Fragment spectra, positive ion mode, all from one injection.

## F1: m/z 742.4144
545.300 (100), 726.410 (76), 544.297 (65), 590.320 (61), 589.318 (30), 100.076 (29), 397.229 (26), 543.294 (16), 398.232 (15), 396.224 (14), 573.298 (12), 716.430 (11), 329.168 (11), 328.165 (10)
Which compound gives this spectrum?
Tentatively Carfilzomib, CC(C)CC(NC(=O)C(CCc1ccccc1)NC(=O)CN1CCOCC1)C(=O)NC(Cc1ccccc1)C(=O)NC(CC(C)C)C(=O)C1(C)CO1 or a related isomer (C40H57N5O7, [M+Na]+). Class: Polypeptides. A better scan would help confirm this. Estimated probability 0.69. Eluted at 459 s.
Candidates for C40H57N5O7 [M+Na]+, with the chance of each: Carfilzomib, CC(C)CC(NC(=O)C(CCc1ccccc1)NC(=O)CN1CCOCC1)C(=O)NC(Cc1ccccc1)C(=O)NC(CC(C)C)C(=O)C1(C)CO1 0.69; not listed 0.31

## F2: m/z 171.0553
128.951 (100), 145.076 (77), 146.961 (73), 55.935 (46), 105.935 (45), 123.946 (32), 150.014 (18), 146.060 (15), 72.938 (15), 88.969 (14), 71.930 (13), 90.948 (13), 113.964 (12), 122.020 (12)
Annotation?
Ion formula probably C10H7N2O+. May be an in-source fragment. Some main peaks are unassigned, so the spectrum may be mixed. Eluted at 458 s.

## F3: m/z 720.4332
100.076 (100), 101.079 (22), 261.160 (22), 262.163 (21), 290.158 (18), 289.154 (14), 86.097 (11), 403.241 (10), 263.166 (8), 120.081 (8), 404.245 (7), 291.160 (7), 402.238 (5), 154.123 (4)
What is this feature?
Assigned ions: 289.154 C16H21N2O3+, 261.160 C15H21N2O2+, 100.076 C5H10NO+, 86.097 C5H12N+. Likely Carfilzomib, CC(C)CC(NC(=O)C(CCc1ccccc1)NC(=O)CN1CCOCC1)C(=O)NC(Cc1ccccc1)C(=O)NC(CC(C)C)C(=O)C1(C)CO1 or a close isomer (C40H57N5O7, [M+H]+). Class: Polypeptides. Estimated probability 0.72. Eluted at 459 s.
Candidates for C40H57N5O7 [M+H]+, with the chance of each: Carfilzomib, CC(C)CC(NC(=O)C(CCc1ccccc1)NC(=O)CN1CCOCC1)C(=O)NC(Cc1ccccc1)C(=O)NC(CC(C)C)C(=O)C1(C)CO1 0.72; CCCCC(NC(=O)C(Cc1ccccc1)NC(=O)C(CC(C)C)NC(=O)C(CCc1ccccc1)NC(=O)CN1CCOCC1)C(=O)C1(C)CO1 0.03; not listed 0.25

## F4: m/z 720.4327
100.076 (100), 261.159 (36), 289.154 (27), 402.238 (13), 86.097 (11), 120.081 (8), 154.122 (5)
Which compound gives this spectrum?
Fragment formulas: 261.159 C15H21N2O2+, 100.076 C5H10NO+. Likely Carfilzomib, CC(C)CC(NC(=O)C(CCc1ccccc1)NC(=O)CN1CCOCC1)C(=O)NC(Cc1ccccc1)C(=O)NC(CC(C)C)C(=O)C1(C)CO1 or a close isomer (C40H57N5O7, [M+H]+). Class: Polypeptides. Estimated probability 0.80. Eluted at 460 s.
Candidates for C40H57N5O7 [M+H]+, with the chance of each: Carfilzomib, CC(C)CC(NC(=O)C(CCc1ccccc1)NC(=O)CN1CCOCC1)C(=O)NC(Cc1ccccc1)C(=O)NC(CC(C)C)C(=O)C1(C)CO1 0.80; not listed 0.20

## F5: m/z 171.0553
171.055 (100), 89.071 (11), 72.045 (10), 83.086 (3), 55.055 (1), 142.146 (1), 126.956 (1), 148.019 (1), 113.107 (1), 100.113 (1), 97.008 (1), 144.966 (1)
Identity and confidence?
Ion formula probably C10H7N2O+. May be an in-source fragment. Eluted at 458 s.

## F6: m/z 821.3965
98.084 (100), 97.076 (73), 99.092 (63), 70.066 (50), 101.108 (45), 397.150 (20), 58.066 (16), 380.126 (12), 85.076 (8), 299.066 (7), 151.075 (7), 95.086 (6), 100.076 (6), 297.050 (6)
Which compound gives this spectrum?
[M+H]+ of C43H56N4O12; best candidate, uncertain: COC1C=COC2(C)Oc3c(C)c(O)c4c(c3C2=O)C(=O)C(C=NN2CCN(C)CC2)=C(NC(=O)C(C)=CC=CC(C)C(O)C(C)C(O)C(C)C(OC(C)=O)C1C)C4=O. Class: Naphthofurans. Estimated probability 0.65. Eluted at 460 s.
Candidates for C43H56N4O12 [M+H]+, with the chance of each: COC1C=COC2(C)Oc3c(C)c(O)c4c(c3C2=O)C(=O)C(C=NN2CCN(C)CC2)=C(NC(=O)C(C)=CC=CC(C)C(O)C(C)C(O)C(C)C(OC(C)=O)C1C)C4=O 0.65; not listed 0.35

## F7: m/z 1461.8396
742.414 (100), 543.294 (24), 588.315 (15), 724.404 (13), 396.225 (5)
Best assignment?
Ion formula probably C80H114N10NaO14+. Some main peaks are unassigned, so the spectrum may be mixed. Eluted at 462 s.

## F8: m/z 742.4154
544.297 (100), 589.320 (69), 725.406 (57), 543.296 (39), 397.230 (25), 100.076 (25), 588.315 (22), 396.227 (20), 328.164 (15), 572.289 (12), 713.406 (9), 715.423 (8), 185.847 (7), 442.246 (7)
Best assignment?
Fragments: 588.315 C31H43N5NaO5+, 396.227 C21H31N3NaO3+, 100.076 C5H10NO+. Tentatively Carfilzomib, CC(C)CC(NC(=O)C(CCc1ccccc1)NC(=O)CN1CCOCC1)C(=O)NC(Cc1ccccc1)C(=O)NC(CC(C)C)C(=O)C1(C)CO1 or a related isomer (C40H57N5O7, [M+Na]+). Estimated probability 0.58. Eluted at 458 s.
Candidates for C40H57N5O7 [M+Na]+, with the chance of each: Carfilzomib, CC(C)CC(NC(=O)C(CCc1ccccc1)NC(=O)CN1CCOCC1)C(=O)NC(Cc1ccccc1)C(=O)NC(CC(C)C)C(=O)C1(C)CO1 0.58; not listed 0.42

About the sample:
Instrument: Q Exactive HF
Preparation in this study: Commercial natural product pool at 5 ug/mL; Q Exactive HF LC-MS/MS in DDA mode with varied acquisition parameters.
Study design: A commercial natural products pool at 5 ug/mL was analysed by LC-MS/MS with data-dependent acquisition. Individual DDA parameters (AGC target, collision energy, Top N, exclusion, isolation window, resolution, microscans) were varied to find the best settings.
Dose: 5 ug/mL
Material: commercial natural products pool
Method: DDA, isotope exclusion off
Data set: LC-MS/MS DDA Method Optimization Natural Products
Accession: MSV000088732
